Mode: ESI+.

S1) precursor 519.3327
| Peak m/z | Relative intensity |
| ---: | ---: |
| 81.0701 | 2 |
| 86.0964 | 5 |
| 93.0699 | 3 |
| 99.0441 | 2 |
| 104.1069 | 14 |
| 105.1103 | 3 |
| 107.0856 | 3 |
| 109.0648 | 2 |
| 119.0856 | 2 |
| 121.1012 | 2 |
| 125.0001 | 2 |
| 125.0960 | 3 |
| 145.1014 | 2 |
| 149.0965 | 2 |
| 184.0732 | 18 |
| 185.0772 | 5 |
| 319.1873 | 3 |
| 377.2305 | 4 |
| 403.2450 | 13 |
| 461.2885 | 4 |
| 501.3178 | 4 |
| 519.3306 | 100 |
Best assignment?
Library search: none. No confident formula. Fragments with one fitting formula: 149.0965 C10H13O+, 145.1014 C11H13+, 121.1012 C9H13+, 119.0856 C9H11+, 107.0856 C8H11+, 104.1069 C5H14NO+, 93.0699 C7H9+, 86.0964 C5H12N+, 81.0701 C6H9+. Commonly read as 104.1069 (choline), though other structures fit. It comes off at 5.3 min.

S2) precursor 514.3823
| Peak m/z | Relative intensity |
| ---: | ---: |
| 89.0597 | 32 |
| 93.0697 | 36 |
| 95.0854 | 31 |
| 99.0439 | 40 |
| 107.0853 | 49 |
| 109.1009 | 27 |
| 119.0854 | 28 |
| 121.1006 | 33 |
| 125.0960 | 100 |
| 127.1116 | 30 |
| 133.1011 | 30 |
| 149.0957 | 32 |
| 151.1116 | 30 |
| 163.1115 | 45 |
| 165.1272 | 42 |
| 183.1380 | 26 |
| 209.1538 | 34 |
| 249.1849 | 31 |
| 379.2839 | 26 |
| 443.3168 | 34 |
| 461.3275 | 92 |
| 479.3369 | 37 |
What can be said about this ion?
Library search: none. No confident formula. Fragments with one fitting formula: 133.1011 C10H13+, 121.1006 C9H13+, 119.0854 C9H11+, 109.1009 C8H13+, 107.0853 C8H11+, 95.0854 C7H11+, 93.0697 C7H9+, 89.0597 C4H9O2+. Commonly read as 89.0597 (polyethylene glycol unit), though other structures fit. It comes off at 5.1 min.

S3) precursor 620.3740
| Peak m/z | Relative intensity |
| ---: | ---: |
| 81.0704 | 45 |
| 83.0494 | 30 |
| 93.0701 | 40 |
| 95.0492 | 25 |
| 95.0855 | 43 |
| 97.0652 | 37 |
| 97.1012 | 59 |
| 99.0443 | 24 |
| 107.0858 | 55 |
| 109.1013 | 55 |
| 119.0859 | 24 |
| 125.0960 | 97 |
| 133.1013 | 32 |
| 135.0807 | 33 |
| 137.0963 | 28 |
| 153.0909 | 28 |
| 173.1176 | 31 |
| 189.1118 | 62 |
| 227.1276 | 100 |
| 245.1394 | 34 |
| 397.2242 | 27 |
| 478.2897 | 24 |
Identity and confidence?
Ion formula probably C28H59O12S+. What was isolated is the M+1 isotope of that ion. It comes off at 5.3 min.

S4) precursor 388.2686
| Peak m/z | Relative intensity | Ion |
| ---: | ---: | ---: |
| 79.0543 | 8 | C6H7+ |
| 81.0698 | 16 | C6H9+ |
| 83.0493 | 8 | C5H7O+ |
| 83.0859 | 7 | C6H11+ |
| 91.0542 | 32 | C7H7+ |
| 93.0698 | 100 | C7H9+ |
| 95.0491 | 15 | C6H7O+ |
| 95.0853 | 7 | C7H11+ |
| 97.1009 | 7 | C7H13+ |
| 101.0594 | 7 | C5H9O2+ |
| 107.0855 | 17 | C8H11+ |
| 109.0648 | 8 | C7H9O+ |
| 109.1011 | 15 | C8H13+ |
| 111.0805 | 13 | C7H11O+ |
| 119.0851 | 8 | C9H11+ |
| 125.0958 | 8 |  |
| 154.1226 | 36 | C9H16NO+ |
| 172.1326 | 8 | C9H18NO2+ |
| 172.9429 | 7 |  |
| 228.1593 | 14 | C12H22NO3+ |
| 353.2303 | 6 | C20H33O5+ |
| 388.2679 | 26 | precursor |
What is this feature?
Ion formula probably C20H38NO6+. It comes off at 5.4 min.

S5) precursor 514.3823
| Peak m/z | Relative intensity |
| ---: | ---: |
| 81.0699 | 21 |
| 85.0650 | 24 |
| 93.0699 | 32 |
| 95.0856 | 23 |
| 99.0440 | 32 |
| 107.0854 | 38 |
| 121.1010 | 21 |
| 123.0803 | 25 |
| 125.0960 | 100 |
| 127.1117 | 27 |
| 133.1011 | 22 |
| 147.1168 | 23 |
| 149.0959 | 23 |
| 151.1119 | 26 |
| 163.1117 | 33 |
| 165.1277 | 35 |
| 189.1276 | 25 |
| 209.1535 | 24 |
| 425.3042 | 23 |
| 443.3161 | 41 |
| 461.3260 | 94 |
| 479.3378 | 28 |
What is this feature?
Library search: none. No confident formula. Fragments with one fitting formula: 165.1277 C11H17O+, 151.1119 C10H15O+, 147.1168 C11H15+, 133.1011 C10H13+, 121.1010 C9H13+, 107.0854 C8H11+, 95.0856 C7H11+, 93.0699 C7H9+, 85.0650 C5H9O+, 81.0699 C6H9+. It comes off at 5.2 min.

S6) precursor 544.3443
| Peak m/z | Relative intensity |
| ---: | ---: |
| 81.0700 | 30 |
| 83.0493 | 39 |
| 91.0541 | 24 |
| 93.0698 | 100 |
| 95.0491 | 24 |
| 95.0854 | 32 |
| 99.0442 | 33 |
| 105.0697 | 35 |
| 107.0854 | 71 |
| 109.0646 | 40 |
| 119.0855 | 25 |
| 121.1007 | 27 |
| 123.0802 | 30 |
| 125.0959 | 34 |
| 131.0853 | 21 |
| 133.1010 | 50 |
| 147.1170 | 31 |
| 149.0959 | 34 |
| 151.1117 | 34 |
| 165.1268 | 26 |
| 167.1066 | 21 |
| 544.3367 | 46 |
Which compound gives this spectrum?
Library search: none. Formula candidates: C32H50NO4S+ 0.19. Fragments with one fitting formula: 147.1170 C11H15+, 133.1010 C10H13+, 131.0853 C10H11+, 121.1007 C9H13+, 119.0855 C9H11+, 107.0854 C8H11+, 105.0697 C8H9+, 99.0442 C5H7O2+, 95.0854 C7H11+, 93.0698 C7H9+, 91.0541 C7H7+, 83.0493 C5H7O+, 81.0700 C6H9+. Commonly read as 91.0541 (benzyl or tropylium), though other structures fit. It comes off at 5.3 min.

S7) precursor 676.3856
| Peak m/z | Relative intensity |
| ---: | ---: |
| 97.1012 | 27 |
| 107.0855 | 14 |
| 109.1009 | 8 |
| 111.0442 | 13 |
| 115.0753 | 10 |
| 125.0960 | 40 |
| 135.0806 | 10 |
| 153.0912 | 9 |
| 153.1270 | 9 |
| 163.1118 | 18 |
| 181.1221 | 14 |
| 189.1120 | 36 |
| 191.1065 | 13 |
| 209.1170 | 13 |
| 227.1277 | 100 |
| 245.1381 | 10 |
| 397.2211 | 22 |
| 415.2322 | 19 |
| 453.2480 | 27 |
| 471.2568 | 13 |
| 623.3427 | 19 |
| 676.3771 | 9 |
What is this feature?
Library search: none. Formula candidates: C40H54NO8+ 0.13. Fragments with one fitting formula: 163.1118 C11H15O+, 135.0806 C9H11O+, 111.0442 C6H7O2+, 109.1009 C8H13+, 107.0855 C8H11+, 97.1012 C7H13+. It comes off at 5.2 min.

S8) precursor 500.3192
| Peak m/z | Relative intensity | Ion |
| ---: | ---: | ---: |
| 93.0699 | 10 | C7H9+ |
| 101.0597 | 9 | C5H9O2+ |
| 107.0854 | 12 | C8H11+ |
| 111.0804 | 11 | C7H11O+ |
| 125.0960 | 32 |  |
| 133.1012 | 21 | C10H13+ |
| 135.0804 | 12 | C9H11O+ |
| 139.0751 | 12 | C8H11O2+ |
| 139.1116 | 18 | C9H15O+ |
| 145.1010 | 15 | C11H13+ |
| 149.0961 | 30 | C10H13O+ |
| 151.1117 | 30 | C10H15O+ |
| 153.0909 | 31 | C9H13O2+ |
| 165.0908 | 14 | C10H13O2+ |
| 167.1065 | 64 | C10H15O2+ |
| 177.0909 | 13 | C11H13O2+ |
| 183.1016 | 30 | C10H15O3+ |
| 195.1014 | 100 | C11H15O3+ |
| 213.1121 | 14 | C11H17O4+ |
| 259.1698 | 17 | C17H23O2+ |
| 277.1795 | 42 | C17H25O3+ |
| 295.1902 | 54 | C17H27O4+ |
Best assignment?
Ion C26H46NO8+, likely [M+NH4]+ of C26H42O8; structure open. A better scan would help confirm this. It comes off at 5.1 min.

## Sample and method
Source given for the study: Homo sapiens
Instrument: Q Exactive
Study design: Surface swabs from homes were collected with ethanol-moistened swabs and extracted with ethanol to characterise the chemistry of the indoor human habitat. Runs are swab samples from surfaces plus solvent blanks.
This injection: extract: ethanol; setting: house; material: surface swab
Study: Homechem LCMS data
